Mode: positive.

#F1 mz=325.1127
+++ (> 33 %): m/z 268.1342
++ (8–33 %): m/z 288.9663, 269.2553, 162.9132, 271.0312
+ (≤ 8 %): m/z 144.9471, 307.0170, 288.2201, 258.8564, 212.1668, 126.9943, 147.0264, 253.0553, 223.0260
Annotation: Tentative formulas, best first: C16H22ClN2OS+ 0.08. Observed at 818 s. Collision energy 35.

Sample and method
Listed for the study as a whole: Petroselinum crispum, blank sample
Acquired on: LTQ-FT (Thermo Fisher Scientific)
Run details: cultivar: Paramount; organism: Petroselinum crispum; tissue: root
Dataset: LC-MS analysis of parsley
Repository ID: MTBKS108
